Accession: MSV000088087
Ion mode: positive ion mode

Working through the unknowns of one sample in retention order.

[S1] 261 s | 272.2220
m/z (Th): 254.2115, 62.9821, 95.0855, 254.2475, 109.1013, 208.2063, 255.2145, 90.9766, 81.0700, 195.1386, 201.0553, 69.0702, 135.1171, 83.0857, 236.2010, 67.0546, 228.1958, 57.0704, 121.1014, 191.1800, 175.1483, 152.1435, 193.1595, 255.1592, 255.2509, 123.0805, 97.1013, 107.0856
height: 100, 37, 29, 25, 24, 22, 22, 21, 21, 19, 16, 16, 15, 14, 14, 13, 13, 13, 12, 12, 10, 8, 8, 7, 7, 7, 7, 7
ann: C15H28NO2+ (H2O lost), -, C7H11+ (C8H19NO3 lost), -, C8H13+ (C7H17NO3 lost), C14H26N+ (CH2O2 + H2O lost), -, -, C6H9+ (C9H21NO3 lost), C12H19O2+ (C3H11NO lost), -, C5H9+, C10H15+ (C5H15NO3 lost), C6H11+ (C9H19NO3 lost), C15H26NO+ (2 H2O lost), C5H7+, C13H26NO2+ (C2H4O lost), C4H9+, C9H13+ (C6H17NO3 lost), C14H23+ (CH7NO3 lost), C13H19+ (C2H11NO3 lost), C10H18N+ (C5H12O3 lost), C13H21O+ (C2H9NO2 lost), -, -, C8H11O+ (C7H19NO2 lost), C7H13+ (C8H17NO3 lost), C8H11+ (C7H19NO3 lost)
Which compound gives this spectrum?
Tentatively Gly-C13:0, CCCCCCCCCCCCC(=O)NCC(=O)O or a related isomer (C15H29NO3, [M+H]+). Estimated probability 0.51.

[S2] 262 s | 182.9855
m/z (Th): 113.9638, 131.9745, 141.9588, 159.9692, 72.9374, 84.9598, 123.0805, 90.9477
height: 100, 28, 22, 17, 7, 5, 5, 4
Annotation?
Reads as inorganic or metal-containing ion. Estimated probability 0.80.

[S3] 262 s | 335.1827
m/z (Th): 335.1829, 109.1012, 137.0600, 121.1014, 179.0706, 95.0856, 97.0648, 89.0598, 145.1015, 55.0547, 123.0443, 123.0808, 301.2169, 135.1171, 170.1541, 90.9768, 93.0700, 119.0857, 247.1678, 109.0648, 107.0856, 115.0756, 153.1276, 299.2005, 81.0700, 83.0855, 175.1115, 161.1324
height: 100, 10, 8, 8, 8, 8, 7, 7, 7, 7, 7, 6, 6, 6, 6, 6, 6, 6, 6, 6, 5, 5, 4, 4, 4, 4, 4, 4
ann: precursor, C8H13+, C8H9O2+ (C9H19NaO3 lost), C9H13+, C10H11O3+ (C7H17NaO2 lost), C7H11+, C6H9O+, -, C11H13+ (C6H15NaO5 lost), C4H7+, C7H7O2+, C8H11O+, -, C10H15+, -, -, C7H9+, C9H11+, C14H24NaO2+ (C3H4O3 lost), C7H9O+, C8H11+, C6H11O2+, C10H17O+ (C7H11NaO4 lost), -, C6H9+, C6H11+, C12H15O+ (C5H13NaO4 lost), C12H17+ (C5H11NaO5 lost)
What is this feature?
Tentative composition C17H28NaO5+. Estimated probability 0.53.

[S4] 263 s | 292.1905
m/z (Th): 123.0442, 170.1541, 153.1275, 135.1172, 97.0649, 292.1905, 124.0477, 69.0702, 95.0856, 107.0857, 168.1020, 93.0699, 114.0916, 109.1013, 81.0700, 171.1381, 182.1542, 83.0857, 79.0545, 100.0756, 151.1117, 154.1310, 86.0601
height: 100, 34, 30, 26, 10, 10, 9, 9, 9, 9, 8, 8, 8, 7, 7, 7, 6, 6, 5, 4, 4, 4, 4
ann: C7H7O2+ (C10H19NO lost), C10H20NO+ (C7H6O2 lost), C10H17O+ (C7H9NO2 lost), C10H15+ (C7H11NO3 lost), C6H9O+ (C11H17NO2 lost), precursor, -, C5H9+, C7H11+ (C10H15NO3 lost), C8H11+ (C9H15NO3 lost), C9H14NO2+ (C8H12O lost), C7H9+ (C10H17NO3 lost), C6H12NO+ (C11H14O2 lost), C8H13+ (C9H13NO3 lost), C6H9+, C10H19O2+ (C7H7NO lost), C11H20NO+ (C6H6O2 lost), C6H11+, C6H7+, C5H10NO+ (C12H16O2 lost), C10H15O+ (C7H11NO2 lost), -, C4H8NO+
Best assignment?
Tentatively N-[(3,4-dihydroxyphenyl)methyl]-8-methylnon-6-enamide, CC(C)C=CCCCCC(=O)NCc1ccc(O)c(O)c1 (C17H25NO3, [M+H]+). Estimated probability 0.60.
Chance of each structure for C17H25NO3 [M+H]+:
N-[(3,4-dihydroxyphenyl)methyl]-8-methylnon-6-enamide, CC(C)C=CCCCCC(=O)NCc1ccc(O)c(O)c1, p=0.60
other, p=0.40

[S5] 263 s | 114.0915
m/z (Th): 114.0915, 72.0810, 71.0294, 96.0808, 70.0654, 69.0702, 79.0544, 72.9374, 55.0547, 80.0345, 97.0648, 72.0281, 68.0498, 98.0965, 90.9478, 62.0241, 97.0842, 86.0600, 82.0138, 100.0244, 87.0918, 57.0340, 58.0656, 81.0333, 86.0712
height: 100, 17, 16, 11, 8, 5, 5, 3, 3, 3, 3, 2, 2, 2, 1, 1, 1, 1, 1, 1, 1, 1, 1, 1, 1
ann: precursor, C4H10N+ (C2H2O lost), -, C6H10N+ (H2O lost), C4H8N+ (C2H4O lost), C5H9+ (CH3NO lost), C6H7+ (H2O + NH3 lost), -, C4H7+ (C2H5NO lost), -, C6H9O+ (NH3 lost), -, C4H6N+ (C2H6O lost), -, -, -, -, C4H8NO+ (C2H4 lost), -, -, -, C3H5O+ (C3H7N lost), C3H8N+ (C3H4O lost), -, -
What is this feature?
C6H12NO+; most likely C6H11NO as [M+H]+. No structure assigned. Estimated probability 0.73.

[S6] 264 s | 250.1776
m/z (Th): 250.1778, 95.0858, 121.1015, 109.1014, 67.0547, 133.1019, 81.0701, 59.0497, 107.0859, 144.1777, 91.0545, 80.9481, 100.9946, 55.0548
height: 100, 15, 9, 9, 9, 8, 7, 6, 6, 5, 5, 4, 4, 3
ann: precursor, C7H11+ (C6H14NNaO2 lost), C9H13+ (C4H12NNaO2 lost), C8H13+ (C5H12NNaO2 lost), C5H7+ (C8H18NNaO2 lost), C10H13+ (C3H12NNaO2 lost), C6H9+ (C7H16NNaO2 lost), C3H7O+ (C10H18NNaO lost), C8H11+ (C5H14NNaO2 lost), -, C7H7+ (C6H18NNaO2 lost), -, -, C4H7+ (C9H18NNaO2 lost)
Which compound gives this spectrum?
Tentatively 13-aminotridec-8-enoic acid, NCCCCC=CCCCCCCC(=O)O or a related isomer (C13H25NO2, [M+Na]+). Class: Fatty Acyls. Another ion of the same compound would help confirm this. Estimated probability 0.61.

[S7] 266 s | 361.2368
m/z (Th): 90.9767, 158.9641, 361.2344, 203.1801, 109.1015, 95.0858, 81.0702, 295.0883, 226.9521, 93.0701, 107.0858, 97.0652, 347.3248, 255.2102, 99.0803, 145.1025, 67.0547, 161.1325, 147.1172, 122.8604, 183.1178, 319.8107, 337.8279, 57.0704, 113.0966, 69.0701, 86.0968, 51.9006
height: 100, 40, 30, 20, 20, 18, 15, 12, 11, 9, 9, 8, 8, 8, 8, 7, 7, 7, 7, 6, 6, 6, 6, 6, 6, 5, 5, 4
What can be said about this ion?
Tentative composition C22H33O4+. Some main peaks are unassigned, so the spectrum may be mixed.

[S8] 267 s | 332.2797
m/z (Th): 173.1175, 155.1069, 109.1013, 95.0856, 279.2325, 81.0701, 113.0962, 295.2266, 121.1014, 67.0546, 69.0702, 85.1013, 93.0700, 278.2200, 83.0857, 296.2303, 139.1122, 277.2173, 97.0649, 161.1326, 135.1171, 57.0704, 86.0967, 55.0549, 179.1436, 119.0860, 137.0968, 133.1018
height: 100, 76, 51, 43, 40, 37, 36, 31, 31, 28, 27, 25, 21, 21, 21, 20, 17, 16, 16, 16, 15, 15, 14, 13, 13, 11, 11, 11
ann: C9H17O3+ (C9H21NO lost), C9H15O2+ (C9H23NO2 lost), C8H13+, C7H11+, C18H31O2+ (2 H2O + NH3 lost), C6H9+, C7H13O+, -, C9H13+, C5H7+, C5H9+, C6H13+, C7H9+, -, C6H11+, -, C9H15O+ (C9H23NO3 lost), -, C6H9O+, C12H17+ (C6H21NO4 lost), C10H15+ (C8H23NO4 lost), C4H9+, -, C4H7+, C12H19O+ (C6H19NO3 lost), C9H11+, C9H13O+ (C9H25NO3 lost), C10H13+ (C8H25NO4 lost)
What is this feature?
C18H38NO4+; most likely C18H34O4 as [M+NH4]+. No structure assigned. Class: Fatty Acyls. Estimated probability 0.83.

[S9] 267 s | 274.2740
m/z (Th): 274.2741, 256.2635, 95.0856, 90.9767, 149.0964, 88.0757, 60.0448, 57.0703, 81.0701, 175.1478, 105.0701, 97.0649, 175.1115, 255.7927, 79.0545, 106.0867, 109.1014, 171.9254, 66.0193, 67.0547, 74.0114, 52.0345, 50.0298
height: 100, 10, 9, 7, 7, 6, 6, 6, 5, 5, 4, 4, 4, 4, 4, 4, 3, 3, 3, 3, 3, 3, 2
ann: precursor, C16H34NO+ (H2O lost), C7H11+ (C9H25NO2 lost), -, -, C4H10NO+ (C12H26O lost), C2H6NO+, C4H9+, C6H9+ (C10H27NO2 lost), -, -, C6H9O+ (C10H27NO lost), -, -, C6H7+ (C10H29NO2 lost), C4H12NO2+ (C12H24 lost), C8H13+ (C8H23NO2 lost), -, -, C5H7+, -, -, -
Identity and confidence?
Tentative composition C16H36NO2+. Estimated probability 0.89.
Chance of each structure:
Palmitic acid, CCCCCCCCCCCCCCCC(=O)O as [M+NH4]+, p=0.12
Lauryldiethanolamine, CCCCCCCCCCCCN(CCO)CCO as [M+H]+, p=0.05
other, p=0.83

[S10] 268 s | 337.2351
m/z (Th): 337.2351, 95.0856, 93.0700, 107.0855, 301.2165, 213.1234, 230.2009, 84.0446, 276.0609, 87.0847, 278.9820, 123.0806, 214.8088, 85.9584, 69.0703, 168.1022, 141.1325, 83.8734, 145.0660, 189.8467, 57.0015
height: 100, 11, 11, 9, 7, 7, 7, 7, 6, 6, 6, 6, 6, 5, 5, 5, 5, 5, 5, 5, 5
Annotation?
Composition C18H34NaO4+; not identified further. Another ion of the same compound would help confirm this.

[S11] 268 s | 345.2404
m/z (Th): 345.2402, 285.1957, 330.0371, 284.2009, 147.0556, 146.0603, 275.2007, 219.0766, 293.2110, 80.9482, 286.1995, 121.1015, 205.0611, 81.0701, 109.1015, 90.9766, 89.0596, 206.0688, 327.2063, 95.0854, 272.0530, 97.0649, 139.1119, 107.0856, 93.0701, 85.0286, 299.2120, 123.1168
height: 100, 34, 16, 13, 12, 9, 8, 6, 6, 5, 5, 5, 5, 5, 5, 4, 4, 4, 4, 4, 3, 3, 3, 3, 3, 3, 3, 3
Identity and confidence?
Fragments with one fitting formula: 139.1119 C9H15O+, 123.1168 C9H15+, 121.1015 C9H13+, 109.1015 C8H13+, 107.0856 C8H11+, 97.0649 C6H9O+, 95.0854 C7H11+, 93.0701 C7H9+, 89.0596 C4H9O2+, 85.0286 C4H5O2+, 81.0701 C6H9+.

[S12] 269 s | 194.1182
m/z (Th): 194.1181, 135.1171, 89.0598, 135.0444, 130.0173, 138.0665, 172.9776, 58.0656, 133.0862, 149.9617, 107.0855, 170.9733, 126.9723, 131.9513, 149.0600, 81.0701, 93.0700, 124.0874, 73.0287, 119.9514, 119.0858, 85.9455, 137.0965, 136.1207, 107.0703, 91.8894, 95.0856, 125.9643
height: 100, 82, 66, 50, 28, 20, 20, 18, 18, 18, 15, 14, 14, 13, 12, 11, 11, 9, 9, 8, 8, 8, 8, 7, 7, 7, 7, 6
ann: precursor, C10H15+ (CHNO2 lost), -, C8H7O2+ (C3H9N lost), -, -, -, C3H8N+ (C8H8O2 lost), -, -, C8H11+ (C3H5NO2 lost), -, -, -, C9H9O2+ (C2H7N lost), C6H9+ (C5H7NO2 lost), C7H9+ (C4H7NO2 lost), -, C3H5O2+ (C8H11N lost), -, C9H11+ (C2H5NO2 lost), -, C9H13O+ (C2H3NO lost), -, -, -, C7H11+ (C4H5NO2 lost), -
Identity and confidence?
Tentative composition C11H16NO2+. The call may need more than this one scan. Estimated probability 0.60.
Chance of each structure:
(3-carboxyphenyl)methyl-trimethylazanium, C[N+](C)(C)Cc1cccc(C(=O)O)c1 as [M]+, p=0.18
(4-carboxyphenyl)methyl-trimethylazanium, C[N+](C)(C)Cc1ccc(C(=O)O)cc1 as [M]+, p=0.09
1,3-Benzodioxolylbutanamine, CCC(N)Cc1ccc2c(c1)OCO2 as [M+H]+, p=0.04
other, p=0.69

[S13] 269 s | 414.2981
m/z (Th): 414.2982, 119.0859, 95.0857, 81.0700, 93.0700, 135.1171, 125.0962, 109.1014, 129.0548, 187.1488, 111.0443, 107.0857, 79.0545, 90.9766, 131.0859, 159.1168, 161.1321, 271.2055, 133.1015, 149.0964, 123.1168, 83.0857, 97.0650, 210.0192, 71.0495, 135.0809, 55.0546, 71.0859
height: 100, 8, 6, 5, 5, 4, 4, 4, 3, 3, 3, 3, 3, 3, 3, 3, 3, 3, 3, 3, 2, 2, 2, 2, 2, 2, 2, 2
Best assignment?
Fragments with one fitting formula: 161.1321 C12H17+, 159.1168 C12H15+, 149.0964 C10H13O+, 135.1171 C10H15+, 135.0809 C9H11O+, 133.1015 C10H13+, 131.0859 C10H11+, 129.0548 C6H9O3+, 125.0962 C8H13O+, 123.1168 C9H15+, 119.0859 C9H11+, 111.0443 C6H7O2+, 109.1014 C8H13+, 107.0857 C8H11+, 97.0650 C6H9O+, 95.0857 C7H11+, 93.0700 C7H9+, 83.0857 C6H11+, 81.0700 C6H9+, 79.0545 C6H7+, 71.0859 C5H11+, 71.0495 C4H7O+, 55.0546 C4H7+. Candidate ion formulas, none certain: C19H45NO6P+ (91% of fragment height).

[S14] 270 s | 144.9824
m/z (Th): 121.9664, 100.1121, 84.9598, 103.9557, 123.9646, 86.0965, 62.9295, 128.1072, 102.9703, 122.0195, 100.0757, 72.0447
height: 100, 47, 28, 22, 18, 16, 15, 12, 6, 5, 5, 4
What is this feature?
Reads as inorganic or metal-containing ion. This scan alone may not settle the call. Estimated probability 0.78.

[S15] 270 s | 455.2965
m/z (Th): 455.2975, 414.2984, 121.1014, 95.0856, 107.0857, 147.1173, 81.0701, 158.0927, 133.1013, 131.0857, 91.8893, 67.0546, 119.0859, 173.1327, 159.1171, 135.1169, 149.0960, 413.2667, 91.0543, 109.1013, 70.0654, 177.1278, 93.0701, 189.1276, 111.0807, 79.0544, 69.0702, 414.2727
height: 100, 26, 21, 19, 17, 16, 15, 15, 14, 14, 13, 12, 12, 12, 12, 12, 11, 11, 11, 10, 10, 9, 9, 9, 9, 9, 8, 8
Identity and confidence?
Fragments with one fitting formula: 173.1327 C13H17+, 159.1171 C12H15+, 158.0927 C6H12N3O2+, 149.0960 C10H13O+, 147.1173 C11H15+, 135.1169 C10H15+, 133.1013 C10H13+, 131.0857 C10H11+, 121.1014 C9H13+, 119.0859 C9H11+, 111.0807 C7H11O+, 109.1013 C8H13+, 107.0857 C8H11+, 95.0856 C7H11+, 93.0701 C7H9+, 91.0543 C7H7+, 81.0701 C6H9+, 79.0544 C6H7+, 70.0654 C4H8N+, 69.0702 C5H9+, 67.0546 C5H7+.
